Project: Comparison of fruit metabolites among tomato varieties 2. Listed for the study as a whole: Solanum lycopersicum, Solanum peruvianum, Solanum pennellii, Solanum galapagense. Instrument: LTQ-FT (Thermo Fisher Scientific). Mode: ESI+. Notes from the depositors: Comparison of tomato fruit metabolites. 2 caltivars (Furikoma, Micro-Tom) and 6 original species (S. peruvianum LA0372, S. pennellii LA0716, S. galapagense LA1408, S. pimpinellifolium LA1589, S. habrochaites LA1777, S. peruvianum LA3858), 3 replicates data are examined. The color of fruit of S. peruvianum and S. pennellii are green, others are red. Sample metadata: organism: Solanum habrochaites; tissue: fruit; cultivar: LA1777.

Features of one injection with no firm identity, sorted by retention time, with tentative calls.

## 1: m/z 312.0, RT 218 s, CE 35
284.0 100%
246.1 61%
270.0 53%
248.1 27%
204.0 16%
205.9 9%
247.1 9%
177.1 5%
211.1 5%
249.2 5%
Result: Likely inorganic or metal-containing ion. This scan alone may not settle the call. Confidence 0.78.

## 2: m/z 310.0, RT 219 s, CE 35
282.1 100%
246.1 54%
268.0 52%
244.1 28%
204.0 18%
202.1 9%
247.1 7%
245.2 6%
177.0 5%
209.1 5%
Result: Likely inorganic or metal-containing ion. This scan alone may not settle the call. Confidence 0.78.

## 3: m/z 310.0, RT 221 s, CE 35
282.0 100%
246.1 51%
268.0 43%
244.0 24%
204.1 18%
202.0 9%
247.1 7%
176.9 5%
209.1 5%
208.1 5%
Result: Likely inorganic or metal-containing ion. This scan alone may not settle the call. Confidence 0.78.

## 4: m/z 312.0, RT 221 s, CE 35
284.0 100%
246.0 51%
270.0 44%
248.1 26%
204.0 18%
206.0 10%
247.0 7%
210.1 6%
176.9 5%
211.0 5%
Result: Likely inorganic or metal-containing ion. This scan alone may not settle the call. Confidence 0.78.

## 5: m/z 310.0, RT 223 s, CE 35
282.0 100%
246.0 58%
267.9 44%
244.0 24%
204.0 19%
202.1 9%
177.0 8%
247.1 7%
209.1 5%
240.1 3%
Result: Likely inorganic or metal-containing ion. This scan alone may not settle the call. Confidence 0.78.

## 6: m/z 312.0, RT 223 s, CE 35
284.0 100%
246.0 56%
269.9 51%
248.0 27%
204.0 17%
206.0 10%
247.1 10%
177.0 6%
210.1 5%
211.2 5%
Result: Likely inorganic or metal-containing ion. This scan alone may not settle the call. Confidence 0.78.

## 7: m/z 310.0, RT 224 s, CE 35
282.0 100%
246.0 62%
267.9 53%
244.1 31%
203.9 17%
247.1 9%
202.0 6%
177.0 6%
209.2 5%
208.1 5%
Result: Likely inorganic or metal-containing ion. This scan alone may not settle the call. Confidence 0.78.

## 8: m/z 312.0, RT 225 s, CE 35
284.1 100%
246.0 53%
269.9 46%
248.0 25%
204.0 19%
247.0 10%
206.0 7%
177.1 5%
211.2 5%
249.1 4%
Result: Likely inorganic or metal-containing ion. This scan alone may not settle the call. Confidence 0.78.

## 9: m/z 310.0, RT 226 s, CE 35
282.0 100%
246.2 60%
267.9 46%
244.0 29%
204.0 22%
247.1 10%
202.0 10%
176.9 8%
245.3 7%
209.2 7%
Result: Likely inorganic or metal-containing ion. This scan alone may not settle the call. Confidence 0.78.

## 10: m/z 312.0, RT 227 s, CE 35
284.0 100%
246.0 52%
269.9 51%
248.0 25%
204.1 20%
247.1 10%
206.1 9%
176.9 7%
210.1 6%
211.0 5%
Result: Likely inorganic or metal-containing ion. This scan alone may not settle the call. Confidence 0.78.

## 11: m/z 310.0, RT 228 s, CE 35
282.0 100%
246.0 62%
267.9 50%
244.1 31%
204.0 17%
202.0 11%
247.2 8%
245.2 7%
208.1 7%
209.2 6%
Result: Likely inorganic or metal-containing ion. This scan alone may not settle the call. Confidence 0.78.

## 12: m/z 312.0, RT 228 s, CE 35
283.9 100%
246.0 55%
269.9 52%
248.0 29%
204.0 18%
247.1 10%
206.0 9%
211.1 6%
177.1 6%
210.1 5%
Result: Likely metal adduct ion. This scan alone may not settle the call. Confidence 0.69.

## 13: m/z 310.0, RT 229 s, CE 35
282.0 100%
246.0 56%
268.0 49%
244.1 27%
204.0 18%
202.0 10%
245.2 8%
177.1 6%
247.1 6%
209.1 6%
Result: Likely inorganic or metal-containing ion. This scan alone may not settle the call. Confidence 0.78.

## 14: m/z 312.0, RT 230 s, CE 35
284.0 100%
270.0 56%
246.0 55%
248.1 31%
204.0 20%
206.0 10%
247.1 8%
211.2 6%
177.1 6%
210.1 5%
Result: Likely inorganic or metal-containing ion. This scan alone may not settle the call. Confidence 0.78.

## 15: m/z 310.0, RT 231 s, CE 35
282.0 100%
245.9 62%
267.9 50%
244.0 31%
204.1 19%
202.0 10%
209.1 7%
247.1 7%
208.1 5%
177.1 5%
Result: Likely inorganic or metal-containing ion. This scan alone may not settle the call. Confidence 0.78.

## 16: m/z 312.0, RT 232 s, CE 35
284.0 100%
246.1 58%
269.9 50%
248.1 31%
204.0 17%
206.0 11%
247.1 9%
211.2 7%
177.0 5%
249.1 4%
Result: Likely metal adduct ion. This scan alone may not settle the call. Confidence 0.69.

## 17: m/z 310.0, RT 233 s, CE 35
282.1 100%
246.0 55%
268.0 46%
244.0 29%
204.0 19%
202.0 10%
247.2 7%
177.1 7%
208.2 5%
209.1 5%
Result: Likely inorganic or metal-containing ion. This scan alone may not settle the call. Confidence 0.78.

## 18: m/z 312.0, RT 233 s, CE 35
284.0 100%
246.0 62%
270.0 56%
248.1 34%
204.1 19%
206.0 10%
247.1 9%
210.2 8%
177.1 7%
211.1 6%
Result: Likely inorganic or metal-containing ion. This scan alone may not settle the call. Confidence 0.78.

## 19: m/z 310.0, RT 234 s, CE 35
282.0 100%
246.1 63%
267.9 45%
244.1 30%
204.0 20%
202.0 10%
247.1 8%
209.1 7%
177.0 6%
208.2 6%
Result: Likely inorganic or metal-containing ion. This scan alone may not settle the call. Confidence 0.78.

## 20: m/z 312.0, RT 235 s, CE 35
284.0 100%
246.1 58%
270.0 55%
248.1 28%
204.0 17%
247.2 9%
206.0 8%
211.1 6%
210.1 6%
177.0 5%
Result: Likely inorganic or metal-containing ion. This scan alone may not settle the call. Confidence 0.78.

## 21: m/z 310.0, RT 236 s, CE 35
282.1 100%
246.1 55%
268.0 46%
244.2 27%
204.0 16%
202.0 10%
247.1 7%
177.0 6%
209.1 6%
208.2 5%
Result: Likely inorganic or metal-containing ion. This scan alone may not settle the call. Confidence 0.78.

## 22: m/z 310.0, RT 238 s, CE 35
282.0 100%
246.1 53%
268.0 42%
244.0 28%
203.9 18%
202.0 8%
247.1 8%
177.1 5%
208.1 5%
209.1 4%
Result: Likely inorganic or metal-containing ion. This scan alone may not settle the call. Confidence 0.78.

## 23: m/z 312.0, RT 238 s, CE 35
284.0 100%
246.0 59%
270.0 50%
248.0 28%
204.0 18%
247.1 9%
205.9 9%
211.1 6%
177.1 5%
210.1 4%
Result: Likely inorganic or metal-containing ion. Confidence 0.80.

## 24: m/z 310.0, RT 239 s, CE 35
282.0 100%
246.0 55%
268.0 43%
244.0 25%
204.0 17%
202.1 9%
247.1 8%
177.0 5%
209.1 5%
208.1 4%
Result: Likely inorganic or metal-containing ion. This scan alone may not settle the call. Confidence 0.78.

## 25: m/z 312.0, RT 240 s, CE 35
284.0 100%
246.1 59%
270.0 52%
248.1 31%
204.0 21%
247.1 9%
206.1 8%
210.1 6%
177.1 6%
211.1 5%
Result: Likely inorganic or metal-containing ion. This scan alone may not settle the call. Confidence 0.78.

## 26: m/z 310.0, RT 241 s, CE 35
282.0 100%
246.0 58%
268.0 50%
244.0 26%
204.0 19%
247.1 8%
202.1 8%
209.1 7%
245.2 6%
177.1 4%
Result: Likely inorganic or metal-containing ion. This scan alone may not settle the call. Confidence 0.78.

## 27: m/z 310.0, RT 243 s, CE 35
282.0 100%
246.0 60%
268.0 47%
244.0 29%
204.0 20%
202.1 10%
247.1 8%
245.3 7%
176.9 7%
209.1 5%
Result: Likely inorganic or metal-containing ion. This scan alone may not settle the call. Confidence 0.78.

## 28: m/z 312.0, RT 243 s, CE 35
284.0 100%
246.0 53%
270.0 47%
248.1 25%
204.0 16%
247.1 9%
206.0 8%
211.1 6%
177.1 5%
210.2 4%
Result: Likely inorganic or metal-containing ion. This scan alone may not settle the call. Confidence 0.78.

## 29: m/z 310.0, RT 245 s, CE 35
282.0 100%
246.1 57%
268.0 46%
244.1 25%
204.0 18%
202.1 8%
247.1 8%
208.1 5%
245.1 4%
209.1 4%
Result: Likely inorganic or metal-containing ion. This scan alone may not settle the call. Confidence 0.78.

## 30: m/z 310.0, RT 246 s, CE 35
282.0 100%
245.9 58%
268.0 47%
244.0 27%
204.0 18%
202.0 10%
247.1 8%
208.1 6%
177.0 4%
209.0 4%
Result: Likely inorganic or metal-containing ion. This scan alone may not settle the call. Confidence 0.78.

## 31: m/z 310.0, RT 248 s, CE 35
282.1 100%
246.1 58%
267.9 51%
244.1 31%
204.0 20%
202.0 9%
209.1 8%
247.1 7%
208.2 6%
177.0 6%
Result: Likely inorganic or metal-containing ion. This scan alone may not settle the call. Confidence 0.78.

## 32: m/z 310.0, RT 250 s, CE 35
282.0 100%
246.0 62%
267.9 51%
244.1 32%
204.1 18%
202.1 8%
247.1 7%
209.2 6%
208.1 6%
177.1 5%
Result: Likely inorganic or metal-containing ion. This scan alone may not settle the call. Confidence 0.78.

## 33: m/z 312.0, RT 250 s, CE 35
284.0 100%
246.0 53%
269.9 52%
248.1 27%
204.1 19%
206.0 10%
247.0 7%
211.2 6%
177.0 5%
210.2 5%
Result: Likely inorganic or metal-containing ion. This scan alone may not settle the call. Confidence 0.78.

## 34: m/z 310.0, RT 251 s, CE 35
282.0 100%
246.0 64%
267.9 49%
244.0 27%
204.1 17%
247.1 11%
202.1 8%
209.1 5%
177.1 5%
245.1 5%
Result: Likely inorganic or metal-containing ion. This scan alone may not settle the call. Confidence 0.78.
